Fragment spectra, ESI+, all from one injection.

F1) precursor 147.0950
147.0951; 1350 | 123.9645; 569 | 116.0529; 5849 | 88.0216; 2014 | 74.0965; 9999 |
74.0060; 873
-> [M+H]+ of C6H14N2S, probably 1,1-diethyl-3-methylthiourea, CCN(CC)C(=S)NC. Likely class: Thioureas. Retention time: 5.0 min.
Assigned peaks: m/z 147.0951 C6H15N2S+ (precursor); m/z 116.0529 C5H10NS+ (CH5N lost); m/z 88.0216 C3H6NS+ (C3H9N lost); m/z 74.0965 C4H12N+ (C2H3NS lost); m/z 74.0060 C2H4NS+ (C4H11N lost)
Candidates for C6H14N2S [M+H]+, with the chance of each: 1,1-diethyl-3-methylthiourea, CCN(CC)C(=S)NC (0.73); not listed (0.27)

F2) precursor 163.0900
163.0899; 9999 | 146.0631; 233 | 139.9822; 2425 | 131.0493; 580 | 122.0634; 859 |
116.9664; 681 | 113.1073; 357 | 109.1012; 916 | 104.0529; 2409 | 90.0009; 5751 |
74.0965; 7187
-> C6H15N2OS+; most likely C6H14N2OS as [M+H]+. No structure assigned. Retention time: 5.0 min.
Assigned peaks: m/z 163.0899 C6H15N2OS+ (precursor); m/z 122.0634 C4H12NOS+ (C2H3N lost); m/z 113.1073 C6H13N2+ (H2OS lost); m/z 104.0529 C4H10NS+ (C2H5NO lost); m/z 90.0009 C2H4NOS+ (C4H11N lost); m/z 74.0965 C4H12N+ (C2H3NOS lost)

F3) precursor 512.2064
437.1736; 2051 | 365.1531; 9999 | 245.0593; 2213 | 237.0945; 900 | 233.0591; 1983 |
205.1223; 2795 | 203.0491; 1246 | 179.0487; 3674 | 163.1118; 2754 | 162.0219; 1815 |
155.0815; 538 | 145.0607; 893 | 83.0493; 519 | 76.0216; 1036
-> C23H34N3O8S+; most likely C23H33N3O8S as [M+H]+. No structure assigned. Likely class: Carboxylic acids and derivatives. Retention time: 5.0 min.
Assigned peaks: m/z 437.1736 C21H29N2O6S+ (C2H5NO2 lost); m/z 365.1531 C18H25N2O4S+; m/z 237.0945 C13H17O2S+; m/z 205.1223 C13H17O2+; m/z 163.1118 C11H15O+; m/z 162.0219 C5H8NO3S+; m/z 155.0815 C7H11N2O2+; m/z 145.0607 C5H9N2O3+; m/z 83.0493 C5H7O+; m/z 76.0216 C2H6NS+
Candidates for C23H33N3O8S [M+H]+, with the chance of each: CCCC(SCC(NC(=O)CCC(N)C(=O)O)C(=O)NCC(=O)O)C1(C)OC(=O)C2=C1CCC=C2 (0.15); CC(C)(C)c1ccc(C(CC(=O)O)SCC(NC(=O)CCC(N)C(=O)O)C(=O)NCC(=O)O)cc1 (in silico) (0.05); not listed (0.80)

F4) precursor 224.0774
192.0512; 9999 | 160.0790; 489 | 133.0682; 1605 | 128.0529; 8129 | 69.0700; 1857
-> C8H18NO2S2+; most likely C8H17NO2S2 as [M+H]+. No structure assigned. Retention time: 5.0 min.
Assigned peaks: m/z 192.0512 C7H14NOS2+ (CH4O lost); m/z 160.0790 C7H14NOS+ (CH4OS lost); m/z 133.0682 C6H13OS+ (C2H5NOS lost); m/z 128.0529 C6H10NS+ (C2H8O2S lost); m/z 69.0700 C5H9+
Candidates for C8H17NO2S2 [M+H]+, with the chance of each: COC(=S)NCCCCC[S+](C)[O-] (in silico) (0.19); not listed (0.81)

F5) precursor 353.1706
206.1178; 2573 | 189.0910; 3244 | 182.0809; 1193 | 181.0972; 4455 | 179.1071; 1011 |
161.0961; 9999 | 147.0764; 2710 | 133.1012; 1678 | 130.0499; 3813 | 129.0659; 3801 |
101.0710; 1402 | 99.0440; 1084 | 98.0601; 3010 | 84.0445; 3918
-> C17H25N2O6+; most likely C17H24N2O6 as [M+H]+. No structure assigned. Retention time: 5.1 min.
Assigned peaks: m/z 206.1178 C12H16NO2+; m/z 189.0910 C12H13O2+; m/z 182.0809 C9H12NO3+; m/z 181.0972 C9H13N2O2+; m/z 179.1071 C11H15O2+; m/z 161.0961 C11H13O+; m/z 147.0764 C5H11N2O3+; m/z 133.1012 C10H13+; m/z 130.0499 C5H8NO3+; m/z 129.0659 C5H9N2O2+; m/z 101.0710 C4H9N2O+; m/z 99.0440 C5H7O2+; m/z 98.0601 C5H8NO+; m/z 84.0445 C4H6NO+

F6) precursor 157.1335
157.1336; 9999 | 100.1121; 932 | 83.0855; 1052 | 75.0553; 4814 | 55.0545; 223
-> [M+H]+ of C8H16N2O; best candidate, uncertain: 1-cyclohexyl-3-methylurea, CNC(=O)NC1CCCCC1. Retention time: 5.2 min.
Assigned peaks: m/z 157.1336 C8H17N2O+ (precursor); m/z 100.1121 C6H14N+ (C2H3NO lost); m/z 83.0855 C6H11+ (C2H6N2O lost); m/z 75.0553 C2H7N2O+ (C6H10 lost); m/z 55.0545 C4H7+
Candidates for C8H16N2O [M+H]+, with the chance of each: 1-cyclohexyl-3-methylurea, CNC(=O)NC1CCCCC1 (0.61); not listed (0.39)

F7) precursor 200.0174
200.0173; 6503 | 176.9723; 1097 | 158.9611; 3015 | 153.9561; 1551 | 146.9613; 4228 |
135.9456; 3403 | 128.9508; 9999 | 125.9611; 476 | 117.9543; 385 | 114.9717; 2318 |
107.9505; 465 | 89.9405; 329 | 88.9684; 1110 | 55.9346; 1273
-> Likely inorganic or metal-containing ion. Retention time: 5.2 min.

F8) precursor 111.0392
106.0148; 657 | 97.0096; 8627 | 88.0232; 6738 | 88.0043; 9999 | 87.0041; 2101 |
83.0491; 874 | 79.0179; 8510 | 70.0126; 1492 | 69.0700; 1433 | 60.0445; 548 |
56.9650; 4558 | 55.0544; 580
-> Small ions: 60.0445 C2H6NO+. Retention time: 5.3 min.

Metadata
Source: Arabidopsis thaliana
Acquired on: Q Exactive
Genotype: tt4-2 mutant expressing kava SPS2
Title: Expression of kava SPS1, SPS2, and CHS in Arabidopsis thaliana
